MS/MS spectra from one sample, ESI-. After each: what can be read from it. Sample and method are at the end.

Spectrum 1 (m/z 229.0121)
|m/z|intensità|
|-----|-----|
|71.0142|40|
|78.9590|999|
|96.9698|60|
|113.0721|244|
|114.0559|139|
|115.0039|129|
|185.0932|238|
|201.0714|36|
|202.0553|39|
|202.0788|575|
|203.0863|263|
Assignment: The ion is C5H10O8P-. Some main peaks are unassigned, so the spectrum may be mixed. The spectrum may be mixed. Elutes at 5.2 min. CE 30.

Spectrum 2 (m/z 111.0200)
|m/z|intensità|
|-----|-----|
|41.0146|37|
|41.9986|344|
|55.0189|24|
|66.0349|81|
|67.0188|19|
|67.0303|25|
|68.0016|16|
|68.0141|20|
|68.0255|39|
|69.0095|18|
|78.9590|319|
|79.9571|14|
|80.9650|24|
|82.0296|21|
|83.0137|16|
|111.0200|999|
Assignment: Ion C4H3N2O2-, likely [M-H]- of C4H4N2O2; structure open. Elutes at 5.2 min. CE 30.

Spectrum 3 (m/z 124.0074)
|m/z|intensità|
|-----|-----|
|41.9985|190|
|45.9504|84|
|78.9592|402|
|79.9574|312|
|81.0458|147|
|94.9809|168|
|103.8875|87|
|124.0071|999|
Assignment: Best ion formula, uncertain: C2H6NO3S-. The spectrum may be mixed. Elutes at 5.2 min. CE 30.

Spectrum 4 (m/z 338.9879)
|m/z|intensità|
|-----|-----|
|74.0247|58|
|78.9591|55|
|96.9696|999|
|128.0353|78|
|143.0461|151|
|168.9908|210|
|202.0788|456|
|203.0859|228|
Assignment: The ion is C6H13O12P2-. This scan alone may not settle the call. (p = 0.98) The spectrum may be mixed. Elutes at 5.2 min. CE 30.
Peak formulas, by exact mass: 78.9591 = O3P-; 96.9696 = H2O4P-; 168.9908 = C3H6O6P-

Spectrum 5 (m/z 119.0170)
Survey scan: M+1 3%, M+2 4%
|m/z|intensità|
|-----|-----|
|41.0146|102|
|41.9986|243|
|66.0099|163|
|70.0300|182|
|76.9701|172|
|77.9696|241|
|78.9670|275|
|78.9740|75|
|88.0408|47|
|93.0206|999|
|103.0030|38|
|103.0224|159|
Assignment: Mass differences fit C3H6 to 76.9701. Elutes at 5.2 min. CE 30.

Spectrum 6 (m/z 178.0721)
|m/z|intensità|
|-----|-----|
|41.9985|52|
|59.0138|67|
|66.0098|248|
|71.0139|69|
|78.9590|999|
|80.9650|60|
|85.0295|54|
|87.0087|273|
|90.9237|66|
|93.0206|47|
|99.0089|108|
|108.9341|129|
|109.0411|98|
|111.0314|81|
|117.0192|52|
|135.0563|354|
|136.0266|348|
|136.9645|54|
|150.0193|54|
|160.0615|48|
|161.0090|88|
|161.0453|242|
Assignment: Best ion formula, uncertain: C6H12NO5-. Some main peaks are unassigned, so the spectrum may be mixed. Elutes at 5.2 min. CE 30.

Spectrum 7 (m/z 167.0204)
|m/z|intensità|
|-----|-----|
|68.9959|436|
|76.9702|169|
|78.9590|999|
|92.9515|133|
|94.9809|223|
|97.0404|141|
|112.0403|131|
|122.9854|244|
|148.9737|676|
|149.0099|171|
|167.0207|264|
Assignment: Likely inorganic or metal-containing ion. (p = 0.80) The spectrum may be mixed. Elutes at 5.2 min. CE 30.

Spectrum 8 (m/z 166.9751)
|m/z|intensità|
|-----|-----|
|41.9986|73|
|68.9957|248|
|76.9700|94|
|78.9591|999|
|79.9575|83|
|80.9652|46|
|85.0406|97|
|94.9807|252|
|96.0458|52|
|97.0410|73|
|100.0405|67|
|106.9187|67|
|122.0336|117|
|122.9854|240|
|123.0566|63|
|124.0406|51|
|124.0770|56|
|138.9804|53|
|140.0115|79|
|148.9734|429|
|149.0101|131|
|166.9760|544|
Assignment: Ion C3H4O6P-, likely [M-H]- of C3H5O6P; structure open. (p = 0.84). Elutes at 5.2 min. CE 30.
Peak formulas, by exact mass: 78.9591 = O3P-; 122.9854 = C2H4O4P-; 138.9804 = C2H4O5P-; 166.9760 = C3H4O6P- precursor
Ranked candidates for C3H5O6P [M-H]-: Phosphoenolpyruvate, C=C(OP(=O)(O)O)C(=O)O: 0.10; O=C1OP(=O)(O)OCC1O (in silico): 0.05; O=P12OC(CO)C(O)(O1)O2: 0.04; not listed: 0.81

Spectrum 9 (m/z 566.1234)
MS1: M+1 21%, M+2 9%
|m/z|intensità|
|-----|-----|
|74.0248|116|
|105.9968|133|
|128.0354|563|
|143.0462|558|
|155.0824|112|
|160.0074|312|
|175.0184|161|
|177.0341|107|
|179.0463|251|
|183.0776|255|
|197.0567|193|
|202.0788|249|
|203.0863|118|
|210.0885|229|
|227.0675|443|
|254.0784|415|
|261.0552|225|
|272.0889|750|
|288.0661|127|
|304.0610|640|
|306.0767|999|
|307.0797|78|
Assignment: Candidate ion formulas, none certain: C27H24N3O9S- (score 0.38, explains 100%); C18H24N5O16- (score 0.09, explains 92%). By mass alone: 155.0824 C7H11N2O2-, 143.0462 C5H7N2O3-, 128.0354 C5H6NO3-, 74.0248 C2H4NO2-. Elutes at 5.3 min. CE 30.

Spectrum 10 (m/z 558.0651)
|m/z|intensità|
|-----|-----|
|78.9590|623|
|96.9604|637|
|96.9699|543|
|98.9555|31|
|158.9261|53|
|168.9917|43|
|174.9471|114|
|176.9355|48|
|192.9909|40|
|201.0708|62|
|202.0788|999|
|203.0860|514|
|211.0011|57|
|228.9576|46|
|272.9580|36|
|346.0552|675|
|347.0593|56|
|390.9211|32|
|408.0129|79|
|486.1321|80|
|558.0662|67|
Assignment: [M-H]- of C15H23N5O14P2; probably Adenosine 5'-diphosphoribose, Nc1ncnc2c1ncn2C1OC(COP(=O)(O)OP(=O)(O)OCC2OC(O)C(O)C2O)C(O)C1O or a near isomer. (p = 0.90). Elutes at 5.3 min. CE 30.
Peak formulas, by exact mass: 78.9590 = O3P-; 96.9699 = H2O4P-; 174.9471 = C3HN2O3P2-; 192.9909 = C5H6O6P-; 211.0011 = C5H8O7P-; 558.0662 = C15H22N5O14P2- precursor
Ranked candidates for C15H23N5O14P2 [M-H]-: Adenosine 5'-diphosphoribose, Nc1ncnc2c1ncn2C1OC(COP(=O)(O)OP(=O)(O)OCC2OC(O)C(O)C2O)C(O)C1O: 0.28; not listed: 0.72

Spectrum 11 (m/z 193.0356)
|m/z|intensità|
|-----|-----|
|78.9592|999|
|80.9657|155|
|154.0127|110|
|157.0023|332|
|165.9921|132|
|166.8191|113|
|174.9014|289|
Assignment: Likely inorganic or metal-containing ion. (p = 0.80) The spectrum may be mixed. Elutes at 5.3 min. CE 30.

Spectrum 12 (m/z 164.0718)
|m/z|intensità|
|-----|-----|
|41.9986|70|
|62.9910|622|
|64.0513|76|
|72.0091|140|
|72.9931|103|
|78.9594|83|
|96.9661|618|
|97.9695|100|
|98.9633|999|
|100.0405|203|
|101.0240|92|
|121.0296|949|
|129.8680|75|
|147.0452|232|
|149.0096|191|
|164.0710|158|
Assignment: The ion is C9H10NO2-. Elutes at 5.3 min. CE 30.

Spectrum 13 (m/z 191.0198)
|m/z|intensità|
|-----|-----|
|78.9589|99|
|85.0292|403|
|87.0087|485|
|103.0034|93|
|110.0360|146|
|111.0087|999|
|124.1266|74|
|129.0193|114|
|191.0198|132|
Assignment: [M-H]- of C6H8O7; probably Citric acid, O=C(O)CC(O)(CC(=O)O)C(=O)O or a near isomer. Class: Carboxylic acids and derivatives. (p = 0.80). Elutes at 5.3 min. CE 30.
Peak formulas, by exact mass: 85.0292 = C4H5O2-; 87.0087 = C3H3O3-; 103.0034 = C3H3O4-; 111.0087 = C5H3O3-; 129.0193 = C5H5O4-; 191.0198 = C6H7O7- precursor
Ranked candidates for C6H8O7 [M-H]-: Citric acid, O=C(O)CC(O)(CC(=O)O)C(=O)O: 0.40; Isocitric acid, O=C(O)CC(C(=O)O)C(O)C(=O)O: 0.03; not listed: 0.57

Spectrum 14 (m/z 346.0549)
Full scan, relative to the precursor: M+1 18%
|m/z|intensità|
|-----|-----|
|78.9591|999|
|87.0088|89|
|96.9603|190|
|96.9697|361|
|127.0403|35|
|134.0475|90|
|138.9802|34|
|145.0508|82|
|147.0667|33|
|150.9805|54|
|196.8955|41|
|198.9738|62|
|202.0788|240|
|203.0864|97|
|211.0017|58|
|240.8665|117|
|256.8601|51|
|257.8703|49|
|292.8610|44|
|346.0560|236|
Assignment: Likely inorganic or metal-containing ion. (p = 0.80). Elutes at 5.3 min. CE 30.

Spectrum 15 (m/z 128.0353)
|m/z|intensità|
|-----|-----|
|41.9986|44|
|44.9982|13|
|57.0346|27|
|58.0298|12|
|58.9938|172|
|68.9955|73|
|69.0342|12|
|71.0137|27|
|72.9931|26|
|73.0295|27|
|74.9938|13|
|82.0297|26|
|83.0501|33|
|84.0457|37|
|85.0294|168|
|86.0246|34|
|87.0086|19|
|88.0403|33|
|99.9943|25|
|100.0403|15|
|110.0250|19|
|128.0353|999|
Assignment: The ion is C5H6NO3-. (p = 0.99). Elutes at 5.3 min. CE 30.
Peak formulas, by exact mass: 41.9986 = CNO-; 44.9982 = CHO2-; 57.0346 = C3H5O-; 58.0298 = C2H4NO-; 69.0342 = C4H5O-; 71.0137 = C3H3O2-; 72.9931 = C2HO3-; 73.0295 = C3H5O2-; 82.0297 = C4H4NO-; 84.0457 = C4H6NO-; 85.0294 = C4H5O2-; 86.0246 = C3H4NO2-; 87.0086 = C3H3O3-; 100.0403 = C4H6NO2-; 110.0250 = C5H4NO2-; 128.0353 = C5H6NO3- precursor

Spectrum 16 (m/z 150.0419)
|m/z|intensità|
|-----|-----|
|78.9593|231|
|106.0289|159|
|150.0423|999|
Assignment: Best ion formula, uncertain: C5H4N5O-. This scan alone may not settle the call. Elutes at 5.3 min. CE 30.

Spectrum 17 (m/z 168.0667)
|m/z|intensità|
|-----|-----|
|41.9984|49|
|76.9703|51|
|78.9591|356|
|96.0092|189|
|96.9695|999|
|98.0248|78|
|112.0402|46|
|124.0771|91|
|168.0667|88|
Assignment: Best ion formula, uncertain: C8H10NO3-. This scan alone may not settle the call. Some main peaks are unassigned, so the spectrum may be mixed. Elutes at 5.3 min. CE 30.

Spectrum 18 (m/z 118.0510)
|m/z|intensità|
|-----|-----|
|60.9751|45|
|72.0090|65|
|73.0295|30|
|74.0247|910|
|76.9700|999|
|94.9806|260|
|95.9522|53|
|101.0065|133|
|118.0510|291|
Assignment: Best ion formula, uncertain: C4H8NO3-. Some main peaks are unassigned, so the spectrum may be mixed. Elutes at 5.3 min. CE 30.

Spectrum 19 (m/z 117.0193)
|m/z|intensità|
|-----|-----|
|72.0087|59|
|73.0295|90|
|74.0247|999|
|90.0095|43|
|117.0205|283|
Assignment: The ion is C4H5O4-. The spectrum may be mixed. Elutes at 5.3 min. CE 30.

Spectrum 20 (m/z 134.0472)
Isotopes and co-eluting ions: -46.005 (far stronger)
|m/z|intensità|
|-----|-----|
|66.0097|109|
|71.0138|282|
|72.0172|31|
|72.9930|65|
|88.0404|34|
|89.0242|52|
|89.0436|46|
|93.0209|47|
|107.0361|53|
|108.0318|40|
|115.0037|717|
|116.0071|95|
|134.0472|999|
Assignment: The ion is C5H4N5-. Elutes at 5.3 min. CE 30.

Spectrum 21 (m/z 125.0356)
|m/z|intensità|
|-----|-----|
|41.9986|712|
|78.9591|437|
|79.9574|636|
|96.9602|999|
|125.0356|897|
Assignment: The ion is C5H5N2O2-. Elutes at 5.3 min. CE 30.

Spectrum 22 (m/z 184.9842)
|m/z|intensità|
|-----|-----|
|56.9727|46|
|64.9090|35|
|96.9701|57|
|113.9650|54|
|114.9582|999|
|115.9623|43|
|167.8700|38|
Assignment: Likely inorganic or metal-containing ion. This scan alone may not settle the call. (p = 0.78) The spectrum may be mixed. Elutes at 5.3 min. CE 30.

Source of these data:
Acquired on: Thermo Orbitrap Exploris 120
Preparation in this study: Cells scraped in cold 80% methanol, sonicated, dried under nitrogen, reconstituted; HILIC (BEH Amide) negative-mode Orbitrap Exploris 120, m/z 70-1050, MS2 HCD; pooled QC injected every 10 runs.
Sample: run type: pooled QC; chromatography: HILIC; ACQUITY UPLC BEH Amide (150 x 2.1 mm, 1.7 μm); material: Tumor cells
Dataset: Comparative Untargeted Metabolomics of TIGAR-Knockout and Control HT29 CL.16E Cells
